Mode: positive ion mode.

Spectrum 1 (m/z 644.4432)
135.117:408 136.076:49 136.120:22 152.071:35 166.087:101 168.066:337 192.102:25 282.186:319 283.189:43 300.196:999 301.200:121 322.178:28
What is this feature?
Unassigned. Eluted at 2397 s.

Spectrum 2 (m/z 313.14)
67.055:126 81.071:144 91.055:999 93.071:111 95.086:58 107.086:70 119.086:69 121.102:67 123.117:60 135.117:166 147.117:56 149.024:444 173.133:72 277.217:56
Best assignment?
Fragments with one fitting formula: 173.133 C13H17+, 147.117 C11H15+, 123.117 C9H15+, 121.102 C9H13+, 119.086 C9H11+, 107.086 C8H11+, 95.086 C7H11+, 93.071 C7H9+, 91.055 C7H7+, 81.071 C6H9+, 67.055 C5H7+. Commonly read as 91.055 (benzyl or tropylium), though other structures fit. Eluted at 2400 s.

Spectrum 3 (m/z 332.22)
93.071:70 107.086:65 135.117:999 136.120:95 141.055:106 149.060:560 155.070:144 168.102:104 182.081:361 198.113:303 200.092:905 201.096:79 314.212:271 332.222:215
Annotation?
Fragments with one fitting formula: 107.086 C8H11+, 93.071 C7H9+. Eluted at 2395 s.

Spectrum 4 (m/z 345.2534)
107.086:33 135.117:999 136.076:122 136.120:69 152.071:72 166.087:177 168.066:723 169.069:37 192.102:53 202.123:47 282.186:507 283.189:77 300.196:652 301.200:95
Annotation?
No annotation. Eluted at 2405 s.

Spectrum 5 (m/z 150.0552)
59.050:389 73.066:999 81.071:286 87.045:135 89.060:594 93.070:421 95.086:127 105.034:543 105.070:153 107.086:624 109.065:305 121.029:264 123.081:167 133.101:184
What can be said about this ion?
Fragments with one fitting formula: 87.045 C4H7O2+, 81.071 C6H9+, 73.066 C4H9O+, 59.050 C3H7O+. Eluted at 2395 s.

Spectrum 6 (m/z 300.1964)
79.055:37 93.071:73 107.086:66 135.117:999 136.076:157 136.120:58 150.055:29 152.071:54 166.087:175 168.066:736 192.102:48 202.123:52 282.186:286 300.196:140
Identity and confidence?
Fragments with one fitting formula: 107.086 C8H11+, 93.071 C7H9+. Eluted at 2401 s.

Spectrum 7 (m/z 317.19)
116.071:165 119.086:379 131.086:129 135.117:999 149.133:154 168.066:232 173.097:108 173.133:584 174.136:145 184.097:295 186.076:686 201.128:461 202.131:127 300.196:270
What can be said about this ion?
Fragments with one fitting formula: 173.133 C13H17+, 131.086 C10H11+, 119.086 C9H11+, 116.071 C5H10NO2+. Eluted at 2398 s.

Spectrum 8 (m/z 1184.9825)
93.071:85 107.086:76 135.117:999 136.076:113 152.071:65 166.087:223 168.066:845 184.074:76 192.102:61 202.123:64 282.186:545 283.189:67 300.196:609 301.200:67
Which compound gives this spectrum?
Fragments with one fitting formula: 152.071 C8H10NO2+, 136.076 C8H10NO+, 107.086 C8H11+, 93.071 C7H9+. Eluted at 2399 s.

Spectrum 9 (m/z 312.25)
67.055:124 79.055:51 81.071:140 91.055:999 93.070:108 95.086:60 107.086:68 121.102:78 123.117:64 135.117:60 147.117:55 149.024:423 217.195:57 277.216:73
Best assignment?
Fragments with one fitting formula: 107.086 C8H11+, 95.086 C7H11+, 93.070 C7H9+, 91.055 C7H7+, 81.071 C6H9+, 79.055 C6H7+, 67.055 C5H7+. Commonly read as 91.055 (benzyl or tropylium), though other structures fit. Eluted at 2398 s.

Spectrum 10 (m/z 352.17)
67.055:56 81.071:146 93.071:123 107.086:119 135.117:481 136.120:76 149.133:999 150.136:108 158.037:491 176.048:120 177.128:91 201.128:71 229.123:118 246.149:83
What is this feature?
Fragments with one fitting formula: 107.086 C8H11+, 93.071 C7H9+, 81.071 C6H9+, 67.055 C5H7+. Eluted at 2395 s.

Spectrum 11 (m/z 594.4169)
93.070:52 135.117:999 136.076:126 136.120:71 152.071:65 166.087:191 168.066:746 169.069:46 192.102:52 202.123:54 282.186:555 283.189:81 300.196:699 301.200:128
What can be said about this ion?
Fragments with one fitting formula: 93.070 C7H9+. Eluted at 2399 s.

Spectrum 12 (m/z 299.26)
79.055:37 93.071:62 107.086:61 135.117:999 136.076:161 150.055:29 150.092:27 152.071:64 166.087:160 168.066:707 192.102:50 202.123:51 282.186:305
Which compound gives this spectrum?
Fragments with one fitting formula: 93.071 C7H9+. Eluted at 2395 s.

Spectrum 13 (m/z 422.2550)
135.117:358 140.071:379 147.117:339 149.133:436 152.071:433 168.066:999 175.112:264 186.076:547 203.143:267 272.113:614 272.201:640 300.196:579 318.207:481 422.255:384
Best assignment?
Fragments with one fitting formula: 147.117 C11H15+. Eluted at 2396 s.

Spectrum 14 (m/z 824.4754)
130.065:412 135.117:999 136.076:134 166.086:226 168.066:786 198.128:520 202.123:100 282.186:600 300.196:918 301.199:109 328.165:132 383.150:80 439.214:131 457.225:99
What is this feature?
Fragments with one fitting formula: 130.065 C9H8N+. Commonly read as 130.065 (indole methylene), though other structures fit. Eluted at 2394 s.

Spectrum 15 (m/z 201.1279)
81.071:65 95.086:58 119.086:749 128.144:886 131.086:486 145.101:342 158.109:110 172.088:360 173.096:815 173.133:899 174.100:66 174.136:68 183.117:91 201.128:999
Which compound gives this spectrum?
Fragments with one fitting formula: 173.133 C13H17+, 145.101 C11H13+, 131.086 C10H11+, 128.144 C8H18N+, 119.086 C9H11+, 95.086 C7H11+, 81.071 C6H9+. Eluted at 2401 s.

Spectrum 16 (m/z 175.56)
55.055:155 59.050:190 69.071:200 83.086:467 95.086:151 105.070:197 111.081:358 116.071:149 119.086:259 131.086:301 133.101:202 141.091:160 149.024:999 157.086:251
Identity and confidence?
No confident match or formula. Eluted at 2397 s.

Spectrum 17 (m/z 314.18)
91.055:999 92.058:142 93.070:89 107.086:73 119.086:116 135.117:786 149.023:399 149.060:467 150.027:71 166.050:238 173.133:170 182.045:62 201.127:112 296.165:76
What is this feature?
Fragments with one fitting formula: 119.086 C9H11+, 107.086 C8H11+, 93.070 C7H9+, 91.055 C7H7+. Commonly read as 91.055 (benzyl or tropylium), though other structures fit. Eluted at 2393 s.

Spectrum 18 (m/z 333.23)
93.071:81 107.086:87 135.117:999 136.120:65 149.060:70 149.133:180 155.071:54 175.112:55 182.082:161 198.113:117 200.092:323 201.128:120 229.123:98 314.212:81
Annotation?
Fragments with one fitting formula: 107.086 C8H11+, 93.071 C7H9+. Eluted at 2402 s.

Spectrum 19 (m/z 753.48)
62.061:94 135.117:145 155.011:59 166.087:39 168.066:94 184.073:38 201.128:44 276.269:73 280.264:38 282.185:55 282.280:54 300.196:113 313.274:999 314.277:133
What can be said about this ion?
Fragments with one fitting formula: 62.061 C2H8NO+. Eluted at 2394 s.

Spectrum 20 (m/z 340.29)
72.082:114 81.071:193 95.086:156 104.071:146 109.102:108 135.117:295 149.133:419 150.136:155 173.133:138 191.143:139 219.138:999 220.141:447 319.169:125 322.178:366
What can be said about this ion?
Fragments with one fitting formula: 109.102 C8H13+, 104.071 C4H10NO2+, 95.086 C7H11+, 81.071 C6H9+, 72.082 C4H10N+. Eluted at 2401 s.

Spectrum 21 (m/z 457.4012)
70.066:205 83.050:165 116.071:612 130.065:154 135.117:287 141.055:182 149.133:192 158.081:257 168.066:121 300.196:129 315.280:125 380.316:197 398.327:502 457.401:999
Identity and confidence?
Fragments with one fitting formula: 130.065 C9H8N+, 116.071 C5H10NO2+, 83.050 C5H7O+, 70.066 C4H8N+. Commonly read as 130.065 (indole methylene), 70.066 (proline immonium), though other structures fit. Eluted at 2405 s.

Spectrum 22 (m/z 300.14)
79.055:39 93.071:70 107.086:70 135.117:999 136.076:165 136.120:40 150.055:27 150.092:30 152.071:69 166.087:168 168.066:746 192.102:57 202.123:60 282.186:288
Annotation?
Fragments with one fitting formula: 107.086 C8H11+, 93.071 C7H9+. Eluted at 2400 s.

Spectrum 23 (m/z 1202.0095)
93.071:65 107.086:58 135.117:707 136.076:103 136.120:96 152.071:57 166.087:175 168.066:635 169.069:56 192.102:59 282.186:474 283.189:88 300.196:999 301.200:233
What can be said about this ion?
Fragments with one fitting formula: 107.086 C8H11+, 93.071 C7H9+. Eluted at 2398 s.

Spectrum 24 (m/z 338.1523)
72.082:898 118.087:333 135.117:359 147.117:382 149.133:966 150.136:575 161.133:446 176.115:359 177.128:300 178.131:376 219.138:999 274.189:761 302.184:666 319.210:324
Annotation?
Fragments with one fitting formula: 161.133 C12H17+, 147.117 C11H15+, 118.087 C5H12NO2+, 72.082 C4H10N+. Eluted at 2404 s.

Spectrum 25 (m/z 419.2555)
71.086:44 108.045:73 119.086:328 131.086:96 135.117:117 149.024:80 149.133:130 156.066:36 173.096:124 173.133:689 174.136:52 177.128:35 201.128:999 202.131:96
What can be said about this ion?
Fragments with one fitting formula: 173.133 C13H17+, 131.086 C10H11+, 119.086 C9H11+, 108.045 C6H6NO+. Eluted at 2396 s.

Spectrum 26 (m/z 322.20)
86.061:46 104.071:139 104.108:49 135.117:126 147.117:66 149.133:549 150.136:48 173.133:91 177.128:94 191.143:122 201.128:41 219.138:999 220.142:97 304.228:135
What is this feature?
Fragments with one fitting formula: 173.133 C13H17+, 147.117 C11H15+, 104.071 C4H10NO2+. Eluted at 2402 s.

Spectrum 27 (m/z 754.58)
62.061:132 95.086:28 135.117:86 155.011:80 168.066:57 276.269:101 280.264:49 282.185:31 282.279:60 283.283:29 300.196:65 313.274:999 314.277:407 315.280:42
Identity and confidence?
Fragments with one fitting formula: 62.061 C2H8NO+. Eluted at 2403 s.

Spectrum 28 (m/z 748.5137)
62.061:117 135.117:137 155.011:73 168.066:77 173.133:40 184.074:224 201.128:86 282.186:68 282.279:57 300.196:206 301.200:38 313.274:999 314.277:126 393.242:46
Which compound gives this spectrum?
Fragments with one fitting formula: 62.061 C2H8NO+. Eluted at 2405 s.

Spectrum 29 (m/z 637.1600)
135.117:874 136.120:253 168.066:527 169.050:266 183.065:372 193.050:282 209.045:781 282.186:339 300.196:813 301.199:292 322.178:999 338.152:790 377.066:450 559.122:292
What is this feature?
No confident match or formula. Eluted at 2403 s.

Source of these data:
Organism or sample type: Aspergillus aculeatus
Mass spectrometer: Q Exactive
Data set: FAC-MS A terreus
